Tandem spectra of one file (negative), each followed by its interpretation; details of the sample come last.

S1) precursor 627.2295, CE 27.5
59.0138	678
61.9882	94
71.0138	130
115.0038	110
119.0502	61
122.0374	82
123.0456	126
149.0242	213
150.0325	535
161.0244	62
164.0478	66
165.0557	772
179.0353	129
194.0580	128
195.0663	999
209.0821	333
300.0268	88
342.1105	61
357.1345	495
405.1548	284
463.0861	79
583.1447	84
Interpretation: Tentatively Citrusin B, COc1cc(C(O)C(CO)Oc2c(OC)cc(C=CCO)cc2OC)ccc1OC1OC(CO)C(O)C(O)C1O or a related isomer (C27H36O13, [M+CH3COO]-). Likely class: Lignan glycosides. Estimated probability 0.52.
Annotated peaks: 59.0138 = C2H3O2-; 71.0138 = C3H3O2-; 115.0038 = C4H3O4-; 119.0502 = C8H7O-; 123.0456 = C7H7O2-; 149.0242 = C8H5O3-; 150.0325 = C8H6O3-•; 161.0244 = C9H5O3-; 165.0557 = C9H9O3-; 179.0353 = C9H7O4-; 195.0663 = C10H11O4-; 209.0821 = C11H13O4-; 357.1345 = C20H21O6-
Possible structures for C27H36O13 [M+CH3COO]- (probability): Citrusin B, COc1cc(C(O)C(CO)Oc2c(OC)cc(C=CCO)cc2OC)ccc1OC1OC(CO)C(O)C(O)C1O (38%); other (62%)

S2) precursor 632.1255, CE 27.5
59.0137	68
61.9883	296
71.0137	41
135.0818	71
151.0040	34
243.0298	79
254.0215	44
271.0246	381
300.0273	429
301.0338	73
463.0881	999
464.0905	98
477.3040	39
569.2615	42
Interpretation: Small ions: 135.0818 C9H11O-, 59.0137 C2H3O2-.

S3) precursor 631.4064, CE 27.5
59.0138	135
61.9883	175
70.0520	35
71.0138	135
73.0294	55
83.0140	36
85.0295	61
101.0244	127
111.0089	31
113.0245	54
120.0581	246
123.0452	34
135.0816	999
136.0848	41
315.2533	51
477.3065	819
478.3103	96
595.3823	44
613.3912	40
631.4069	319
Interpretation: Best ion formula, uncertain: C33H59O11-. Estimated probability 0.68.
Annotated peaks: 59.0138 = C2H3O2-; 71.0138 = C3H3O2-; 73.0294 = C3H5O2-; 85.0295 = C4H5O2-; 101.0244 = C4H5O3-; 113.0245 = C5H5O3-; 120.0581 = C8H8O-•; 135.0816 = C9H11O-; 631.4069 = precursor

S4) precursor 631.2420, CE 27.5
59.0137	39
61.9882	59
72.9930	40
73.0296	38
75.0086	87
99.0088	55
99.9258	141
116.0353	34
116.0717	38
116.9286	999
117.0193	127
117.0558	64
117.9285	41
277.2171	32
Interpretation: Small ions: 117.0558 C5H9O3-, 99.0088 C4H3O3-, 75.0086 C2H3O3-.

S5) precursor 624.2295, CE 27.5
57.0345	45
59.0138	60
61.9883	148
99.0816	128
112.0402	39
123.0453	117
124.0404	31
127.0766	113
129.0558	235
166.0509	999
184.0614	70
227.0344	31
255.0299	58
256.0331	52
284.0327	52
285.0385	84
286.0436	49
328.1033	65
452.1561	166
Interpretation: Best ion formula, uncertain: C29H38NO14-. Estimated probability 0.59.
Annotated peaks: 57.0345 = C3H5O-; 59.0138 = C2H3O2-; 99.0816 = C6H11O-; 123.0453 = C7H7O2-; 127.0766 = C7H11O2-; 129.0558 = C6H9O3-; 166.0509 = C8H8NO3-; 184.0614 = C8H10NO4-; 452.1561 = C18H28O13-•

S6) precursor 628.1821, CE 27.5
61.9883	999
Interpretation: Formula candidates: C34H30NO11-, score 0.66.

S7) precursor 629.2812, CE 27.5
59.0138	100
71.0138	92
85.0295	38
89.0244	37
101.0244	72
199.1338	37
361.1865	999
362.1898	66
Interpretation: Composition C30H45O14-; not identified further.

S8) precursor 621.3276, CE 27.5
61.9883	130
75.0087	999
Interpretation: Best ion formula, uncertain: C33H49O11-. Estimated probability 0.86.
Annotated peaks: 75.0087 = C2H3O3-

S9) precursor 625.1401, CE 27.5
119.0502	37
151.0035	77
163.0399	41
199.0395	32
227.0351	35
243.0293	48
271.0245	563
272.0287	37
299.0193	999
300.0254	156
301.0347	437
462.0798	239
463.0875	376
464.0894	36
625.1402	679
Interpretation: Composition C27H29O17-; not identified further.

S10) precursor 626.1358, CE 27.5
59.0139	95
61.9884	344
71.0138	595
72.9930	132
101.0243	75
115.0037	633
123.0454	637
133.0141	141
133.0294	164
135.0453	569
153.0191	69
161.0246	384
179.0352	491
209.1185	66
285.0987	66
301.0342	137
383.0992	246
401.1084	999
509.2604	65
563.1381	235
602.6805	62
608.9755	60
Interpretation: Small ions: 123.0454 C7H7O2-, 115.0037 C4H3O4-, 101.0243 C4H5O3-, 72.9930 C2HO3-, 71.0138 C3H3O2-, 59.0139 C2H3O2-.

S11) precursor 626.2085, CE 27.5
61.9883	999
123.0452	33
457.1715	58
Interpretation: Formula candidates: C28H36NO15-, score 0.81.

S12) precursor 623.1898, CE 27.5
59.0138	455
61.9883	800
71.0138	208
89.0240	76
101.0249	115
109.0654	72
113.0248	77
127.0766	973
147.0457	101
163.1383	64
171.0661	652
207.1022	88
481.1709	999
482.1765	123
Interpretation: Small ions: 127.0766 C7H11O2-, 113.0248 C5H5O3-, 101.0249 C4H5O3-, 71.0138 C3H3O2-, 59.0138 C2H3O2-.

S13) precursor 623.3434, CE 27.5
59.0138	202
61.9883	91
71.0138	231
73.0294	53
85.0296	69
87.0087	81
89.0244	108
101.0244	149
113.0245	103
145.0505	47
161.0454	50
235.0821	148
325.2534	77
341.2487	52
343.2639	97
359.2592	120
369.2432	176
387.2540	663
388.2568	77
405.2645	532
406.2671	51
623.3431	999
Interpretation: Small ions: 113.0245 C5H5O3-, 101.0244 C4H5O3-, 89.0244 C3H5O3-, 87.0087 C3H3O3-, 85.0296 C4H5O2-, 73.0294 C3H5O2-, 71.0138 C3H3O2-, 59.0138 C2H3O2-. Commonly read as 113.0245 (hexuronic acid or hexose fragment), 89.0244 (lactate), though other structures fit.

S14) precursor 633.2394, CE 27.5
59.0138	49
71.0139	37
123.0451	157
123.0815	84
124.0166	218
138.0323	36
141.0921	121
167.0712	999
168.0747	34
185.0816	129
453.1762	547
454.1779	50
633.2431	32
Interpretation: Best ion formula, uncertain: C28H41O16-. Estimated probability 0.59.
Annotated peaks: 59.0138 = C2H3O2-; 123.0451 = C7H7O2-; 123.0815 = C8H11O-; 124.0166 = C6H4O3-•; 141.0921 = C8H13O2-; 167.0712 = C9H11O3-; 185.0816 = C9H13O4-; 633.2431 = precursor

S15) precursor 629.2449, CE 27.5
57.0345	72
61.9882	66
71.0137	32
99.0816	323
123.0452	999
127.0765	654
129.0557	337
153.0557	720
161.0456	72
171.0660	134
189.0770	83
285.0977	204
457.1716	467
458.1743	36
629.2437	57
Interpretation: Best ion formula, uncertain: C29H41O15-. Estimated probability 0.82.
Annotated peaks: 57.0345 = C3H5O-; 99.0816 = C6H11O-; 123.0452 = C7H7O2-; 127.0765 = C7H11O2-; 129.0557 = C6H9O3-; 153.0557 = C8H9O3-; 161.0456 = C6H9O5-; 171.0660 = C8H11O4-; 189.0770 = C8H13O5-; 457.1716 = C21H29O11-; 629.2437 = precursor

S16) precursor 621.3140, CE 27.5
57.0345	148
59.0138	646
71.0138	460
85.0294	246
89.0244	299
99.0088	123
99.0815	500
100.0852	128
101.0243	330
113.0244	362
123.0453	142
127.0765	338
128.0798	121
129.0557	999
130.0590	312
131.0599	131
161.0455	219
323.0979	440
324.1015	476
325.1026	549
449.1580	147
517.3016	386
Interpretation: Small ions: 129.0557 C6H9O3-, 127.0765 C7H11O2-, 123.0453 C7H7O2-, 113.0244 C5H5O3-, 101.0243 C4H5O3-, 99.0815 C6H11O-, 99.0088 C4H3O3-, 89.0244 C3H5O3-, 85.0294 C4H5O2-, 71.0138 C3H3O2-, 59.0138 C2H3O2-, 57.0345 C3H5O-. Commonly read as 113.0244 (hexuronic acid or hexose fragment), 89.0244 (lactate), though other structures fit. Formula candidates: C30H53O9S2-, score 0.34; C30H45N4O10-, score 0.17.

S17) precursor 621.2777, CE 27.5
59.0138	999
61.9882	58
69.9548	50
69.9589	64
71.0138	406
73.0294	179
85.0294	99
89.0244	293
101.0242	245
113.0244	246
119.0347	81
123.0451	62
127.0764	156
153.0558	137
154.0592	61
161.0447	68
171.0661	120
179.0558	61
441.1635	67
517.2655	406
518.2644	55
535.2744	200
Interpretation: Ion C28H45O15-, likely [M-H]- of C28H46O15; structure open. Estimated probability 0.73.
Annotated peaks: 59.0138 = C2H3O2-; 71.0138 = C3H3O2-; 73.0294 = C3H5O2-; 85.0294 = C4H5O2-; 89.0244 = C3H5O3-; 101.0242 = C4H5O3-; 113.0244 = C5H5O3-; 119.0347 = C4H7O4-; 123.0451 = C7H7O2-; 127.0764 = C7H11O2-; 153.0558 = C8H9O3-; 171.0661 = C8H11O4-; 179.0558 = C6H11O6-; 441.1635 = C17H29O13-; 517.2655 = C25H41O11-

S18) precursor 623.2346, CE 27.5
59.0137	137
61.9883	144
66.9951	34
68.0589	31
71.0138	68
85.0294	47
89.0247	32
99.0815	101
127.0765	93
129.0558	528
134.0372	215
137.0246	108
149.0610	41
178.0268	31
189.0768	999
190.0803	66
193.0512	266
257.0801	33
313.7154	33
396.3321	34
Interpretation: Best ion formula, uncertain: C30H39O14-. Estimated probability 0.79.
Annotated peaks: 59.0137 = C2H3O2-; 71.0138 = C3H3O2-; 85.0294 = C4H5O2-; 99.0815 = C6H11O-; 127.0765 = C7H11O2-; 129.0558 = C6H9O3-; 134.0372 = C8H6O2-•; 137.0246 = C7H5O3-; 149.0610 = C9H9O2-; 189.0768 = C8H13O5-; 193.0512 = C10H9O4-

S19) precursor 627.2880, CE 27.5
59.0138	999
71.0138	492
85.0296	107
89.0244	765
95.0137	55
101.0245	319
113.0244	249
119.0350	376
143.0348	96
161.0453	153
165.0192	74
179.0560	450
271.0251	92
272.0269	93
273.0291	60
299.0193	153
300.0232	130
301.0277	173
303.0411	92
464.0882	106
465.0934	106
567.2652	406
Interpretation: Ion C27H47O16-, likely [M+CH3COO]- of C25H44O14; structure open. Estimated probability 0.74.
Annotated peaks: 59.0138 = C2H3O2-; 71.0138 = C3H3O2-; 85.0296 = C4H5O2-; 89.0244 = C3H5O3-; 95.0137 = C5H3O2-; 101.0245 = C4H5O3-; 113.0244 = C5H5O3-; 119.0350 = C4H7O4-; 143.0348 = C6H7O4-; 161.0453 = C6H9O5-; 165.0192 = C8H5O4-; 179.0560 = C6H11O6-

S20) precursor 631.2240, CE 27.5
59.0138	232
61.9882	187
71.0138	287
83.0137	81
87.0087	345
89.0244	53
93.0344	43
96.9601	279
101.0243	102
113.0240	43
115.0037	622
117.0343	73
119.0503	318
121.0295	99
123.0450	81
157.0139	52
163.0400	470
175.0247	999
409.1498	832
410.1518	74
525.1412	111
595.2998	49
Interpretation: Best ion formula, uncertain: C28H39O16-. Estimated probability 0.89.
Annotated peaks: 59.0138 = C2H3O2-; 71.0138 = C3H3O2-; 83.0137 = C4H3O2-; 87.0087 = C3H3O3-; 89.0244 = C3H5O3-; 93.0344 = C6H5O-; 101.0243 = C4H5O3-; 113.0240 = C5H5O3-; 115.0037 = C4H3O4-; 117.0343 = C8H5O-; 119.0503 = C8H7O-; 121.0295 = C7H5O2-; 123.0450 = C7H7O2-; 157.0139 = C6H5O5-; 163.0400 = C9H7O3-; 175.0247 = C6H7O6-

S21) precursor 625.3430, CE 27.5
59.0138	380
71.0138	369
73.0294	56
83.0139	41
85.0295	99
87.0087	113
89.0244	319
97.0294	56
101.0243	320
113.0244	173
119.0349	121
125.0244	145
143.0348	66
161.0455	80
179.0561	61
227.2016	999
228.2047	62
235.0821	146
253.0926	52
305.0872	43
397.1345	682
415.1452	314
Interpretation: Small ions: 125.0244 C6H5O3-, 113.0244 C5H5O3-, 101.0243 C4H5O3-, 97.0294 C5H5O2-, 89.0244 C3H5O3-, 87.0087 C3H3O3-, 85.0295 C4H5O2-, 73.0294 C3H5O2-, 71.0138 C3H3O2-, 59.0138 C2H3O2-. Commonly read as 113.0244 (hexuronic acid or hexose fragment), 89.0244 (lactate), though other structures fit.

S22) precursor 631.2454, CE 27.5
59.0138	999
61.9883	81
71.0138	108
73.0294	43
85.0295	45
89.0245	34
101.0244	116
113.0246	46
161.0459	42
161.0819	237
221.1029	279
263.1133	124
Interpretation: Best ion formula, uncertain: C25H43O18-. Estimated probability 0.61.
Annotated peaks: 59.0138 = C2H3O2-; 71.0138 = C3H3O2-; 73.0294 = C3H5O2-; 85.0295 = C4H5O2-; 101.0244 = C4H5O3-; 113.0246 = C5H5O3-; 161.0459 = C6H9O5-; 161.0819 = C7H13O4-; 221.1029 = C9H17O6-

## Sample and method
Species named by the depositors: Bletilla striata
MS platform: Q Exactive
Data set: Reference metabolome of Bletilla striata, several tissues, redundant spectra removed
